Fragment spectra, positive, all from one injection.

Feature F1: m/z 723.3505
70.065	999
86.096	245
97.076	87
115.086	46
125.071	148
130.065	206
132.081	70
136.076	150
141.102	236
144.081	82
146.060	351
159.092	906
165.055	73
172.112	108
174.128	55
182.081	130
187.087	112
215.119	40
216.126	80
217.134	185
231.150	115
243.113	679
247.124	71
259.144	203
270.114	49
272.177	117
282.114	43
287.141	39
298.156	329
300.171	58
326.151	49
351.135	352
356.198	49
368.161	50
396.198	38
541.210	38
C40H47N6O7+; most likely C40H46N6O7 as [M+H]+. No structure assigned.
Assigned peaks: m/z 351.135 C21H15N6+; m/z 298.156 C19H22O3+•; m/z 272.177 C18H24O2+•; m/z 259.144 C15H19N2O2+; m/z 243.113 C14H15N2O2+; m/z 231.150 C14H19N2O+; m/z 217.134 C13H17N2O+; m/z 187.087 C11H11N2O+; m/z 182.081 C9H12NO3+; m/z 174.128 C12H16N+; m/z 172.112 C12H14N+; m/z 165.055 C9H9O3+; m/z 159.092 C10H11N2+; m/z 146.060 C9H8NO+; m/z 144.081 C10H10N+; m/z 141.102 C7H13N2O+; m/z 136.076 C8H10NO+; m/z 132.081 C9H10N+; m/z 130.065 C9H8N+; m/z 125.071 C6H9N2O+; m/z 115.086 C5H11N2O+; m/z 97.076 C5H9N2+; m/z 86.096 C5H12N+; m/z 70.065 C4H8N+

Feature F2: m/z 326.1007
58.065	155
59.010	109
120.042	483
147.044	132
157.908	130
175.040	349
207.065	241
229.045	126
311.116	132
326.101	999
Ion formula probably C16H17NNaO5+.
Ranked candidates for C16H17NO5 [M+Na]+: COc1cc(C=CC(=O)N2C=CC(=O)CC2)cc(OC)c1O (0.17); COc1cc(C=CC(=O)N2CCC=CC2=O)cc(OC)c1O (0.07); not listed (0.76)
Assigned peaks: m/z 326.101 C16H17NNaO5+ precursor; m/z 207.065 C11H11O4+ (C5H6NNaO lost); m/z 175.040 C10H7O3+ (C6H10NNaO2 lost); m/z 147.044 C9H7O2+ (C7H10NNaO3 lost); m/z 120.042 C5H7NNaO+; m/z 58.065 C3H8N+

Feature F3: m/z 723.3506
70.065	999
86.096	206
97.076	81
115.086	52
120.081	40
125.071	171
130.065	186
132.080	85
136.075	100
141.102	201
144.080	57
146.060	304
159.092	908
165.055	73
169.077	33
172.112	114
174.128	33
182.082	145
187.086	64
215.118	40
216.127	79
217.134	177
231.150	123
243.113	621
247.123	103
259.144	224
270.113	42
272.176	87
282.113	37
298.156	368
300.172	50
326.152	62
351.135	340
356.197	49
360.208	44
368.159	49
Ion formula probably C40H47N6O7+.
Assigned peaks: m/z 368.159 C20H22N3O4+; m/z 351.135 C21H15N6+; m/z 298.156 C19H22O3+•; m/z 272.176 C16H22N3O+; m/z 259.144 C15H19N2O2+; m/z 247.123 C17H15N2+; m/z 243.113 C14H15N2O2+; m/z 231.150 C14H19N2O+; m/z 217.134 C13H17N2O+; m/z 215.118 C13H15N2O+; m/z 187.086 C11H11N2O+; m/z 182.082 C9H12NO3+; m/z 172.112 C12H14N+; m/z 165.055 C9H9O3+; m/z 159.092 C10H11N2+; m/z 146.060 C9H8NO+; m/z 144.080 C10H10N+; m/z 141.102 C7H13N2O+; m/z 136.075 C8H10NO+; m/z 132.080 C9H10N+; m/z 130.065 C9H8N+; m/z 125.071 C6H9N2O+; m/z 120.081 C8H10N+; m/z 115.086 C5H11N2O+; m/z 97.076 C5H9N2+; m/z 86.096 C5H12N+; m/z 70.065 C4H8N+

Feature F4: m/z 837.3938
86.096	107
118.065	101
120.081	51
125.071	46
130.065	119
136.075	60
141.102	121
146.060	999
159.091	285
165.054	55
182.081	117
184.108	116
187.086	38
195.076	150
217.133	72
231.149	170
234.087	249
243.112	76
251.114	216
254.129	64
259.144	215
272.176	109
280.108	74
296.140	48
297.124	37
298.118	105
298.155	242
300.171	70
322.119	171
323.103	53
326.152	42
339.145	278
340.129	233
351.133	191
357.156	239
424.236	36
Low-mass fragments fit 159.091 C10H11N2+, 141.102 C7H13N2O+, 136.075 C8H10NO+, 130.065 C9H8N+, 120.081 C8H10N+, 118.065 C8H8N+, 86.096 C5H12N+.

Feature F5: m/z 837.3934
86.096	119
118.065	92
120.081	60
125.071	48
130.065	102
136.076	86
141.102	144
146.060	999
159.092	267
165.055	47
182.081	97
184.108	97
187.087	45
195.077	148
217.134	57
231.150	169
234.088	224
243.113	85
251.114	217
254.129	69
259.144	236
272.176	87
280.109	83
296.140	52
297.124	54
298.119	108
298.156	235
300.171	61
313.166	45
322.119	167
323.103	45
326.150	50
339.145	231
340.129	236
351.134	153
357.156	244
Low-mass fragments fit 159.092 C10H11N2+, 141.102 C7H13N2O+, 136.076 C8H10NO+, 130.065 C9H8N+, 120.081 C8H10N+, 118.065 C8H8N+, 86.096 C5H12N+.

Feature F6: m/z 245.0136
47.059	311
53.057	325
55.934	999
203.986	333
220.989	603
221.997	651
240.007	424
Probably not a sample metabolite as such: iron adduct ion, FeC11H11NO2+.

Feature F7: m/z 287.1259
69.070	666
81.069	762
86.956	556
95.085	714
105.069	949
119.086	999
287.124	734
Ion formula probably C15H20NaO4+.
Ranked candidates for C15H20O4 [M+Na]+: Cc1cc2c(c(C)c1CCO)C(=O)C(C)(CO)C2O (0.17); Onitisin, Cc1c(O)c2c(c(C)c1CCO)C(=O)C(C)(CO)C2 (0.05); not listed (0.78)
Assigned peaks: m/z 287.124 C15H20NaO4+ precursor; m/z 119.086 C9H11+ (C6H9NaO4 lost); m/z 105.069 C8H9+ (C7H11NaO4 lost); m/z 95.085 C7H11+ (C8H9NaO4 lost); m/z 81.069 C6H9+; m/z 69.070 C5H9+

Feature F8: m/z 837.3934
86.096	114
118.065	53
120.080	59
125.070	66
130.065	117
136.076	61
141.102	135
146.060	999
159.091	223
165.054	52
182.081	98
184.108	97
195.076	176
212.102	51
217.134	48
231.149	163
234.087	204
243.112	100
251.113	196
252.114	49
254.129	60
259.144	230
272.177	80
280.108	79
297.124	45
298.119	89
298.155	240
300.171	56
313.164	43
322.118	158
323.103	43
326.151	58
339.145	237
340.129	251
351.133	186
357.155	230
Low-mass fragments fit 159.091 C10H11N2+, 141.102 C7H13N2O+, 130.065 C9H8N+, 125.070 C6H9N2O+, 120.080 C8H10N+, 118.065 C8H8N+, 86.096 C5H12N+.

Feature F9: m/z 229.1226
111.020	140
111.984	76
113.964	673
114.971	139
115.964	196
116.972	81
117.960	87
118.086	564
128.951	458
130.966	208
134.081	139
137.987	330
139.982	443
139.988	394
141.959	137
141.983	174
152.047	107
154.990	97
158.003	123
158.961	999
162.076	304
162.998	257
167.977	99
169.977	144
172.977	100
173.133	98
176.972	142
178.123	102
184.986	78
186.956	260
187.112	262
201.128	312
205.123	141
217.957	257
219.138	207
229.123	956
Ion formula probably C15H17O2+. Possibly formed in the source. Some main peaks are unassigned, so the spectrum may be mixed.

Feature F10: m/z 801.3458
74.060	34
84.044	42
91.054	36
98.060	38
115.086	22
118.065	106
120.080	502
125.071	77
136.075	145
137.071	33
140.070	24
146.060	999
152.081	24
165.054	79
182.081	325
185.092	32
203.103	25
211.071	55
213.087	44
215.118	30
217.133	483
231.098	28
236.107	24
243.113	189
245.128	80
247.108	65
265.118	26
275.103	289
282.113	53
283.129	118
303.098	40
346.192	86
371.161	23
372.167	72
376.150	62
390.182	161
Low-mass fragments fit 136.075 C8H10NO+, 125.071 C6H9N2O+, 120.080 C8H10N+, 118.065 C8H8N+.

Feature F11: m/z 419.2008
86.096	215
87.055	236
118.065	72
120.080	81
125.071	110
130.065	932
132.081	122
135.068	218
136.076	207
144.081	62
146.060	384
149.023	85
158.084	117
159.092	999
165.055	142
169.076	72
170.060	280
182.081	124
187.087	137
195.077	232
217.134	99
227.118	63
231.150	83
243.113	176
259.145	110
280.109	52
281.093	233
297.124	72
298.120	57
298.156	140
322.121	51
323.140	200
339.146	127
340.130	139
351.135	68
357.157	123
Low-mass fragments fit 169.076 C11H9N2+, 159.092 C10H11N2+, 144.081 C10H10N+, 136.076 C8H10NO+, 132.081 C9H10N+, 130.065 C9H8N+, 125.071 C6H9N2O+, 120.080 C8H10N+, 118.065 C8H8N+, 87.055 C3H7N2O+, 86.096 C5H12N+. Tentative formulas, best first: C22H31N2O4S+ (score 0.16, explains 75%).

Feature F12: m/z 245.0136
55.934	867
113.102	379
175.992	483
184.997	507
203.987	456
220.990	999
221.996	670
Probably not a sample metabolite as such: iron adduct ion, FeC11H11NO2+.

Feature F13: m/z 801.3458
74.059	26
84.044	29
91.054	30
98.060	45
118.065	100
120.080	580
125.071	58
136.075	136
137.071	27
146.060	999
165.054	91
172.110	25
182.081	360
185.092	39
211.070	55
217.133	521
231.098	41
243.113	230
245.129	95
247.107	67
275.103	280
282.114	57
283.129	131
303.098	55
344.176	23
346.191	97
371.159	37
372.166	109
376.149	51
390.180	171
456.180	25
Low-mass fragments fit 136.075 C8H10NO+, 125.071 C6H9N2O+, 120.080 C8H10N+, 118.065 C8H8N+.

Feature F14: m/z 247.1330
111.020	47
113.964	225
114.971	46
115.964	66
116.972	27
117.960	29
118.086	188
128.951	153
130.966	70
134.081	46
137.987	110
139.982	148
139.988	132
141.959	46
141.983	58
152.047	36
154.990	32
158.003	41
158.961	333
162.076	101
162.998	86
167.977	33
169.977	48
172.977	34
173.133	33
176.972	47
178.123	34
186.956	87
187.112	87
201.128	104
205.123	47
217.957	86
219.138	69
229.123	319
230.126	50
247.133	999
Ion formula C15H19O3+; adduct and structure open.

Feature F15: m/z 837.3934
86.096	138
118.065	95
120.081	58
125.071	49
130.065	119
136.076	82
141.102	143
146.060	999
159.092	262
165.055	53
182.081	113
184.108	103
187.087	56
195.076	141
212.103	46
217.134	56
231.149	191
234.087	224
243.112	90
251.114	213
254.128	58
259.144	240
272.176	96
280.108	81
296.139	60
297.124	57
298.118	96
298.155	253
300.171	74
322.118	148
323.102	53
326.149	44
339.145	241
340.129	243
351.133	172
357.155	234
Low-mass fragments fit 159.092 C10H11N2+, 141.102 C7H13N2O+, 136.076 C8H10NO+, 130.065 C9H8N+, 120.081 C8H10N+, 118.065 C8H8N+, 86.096 C5H12N+.
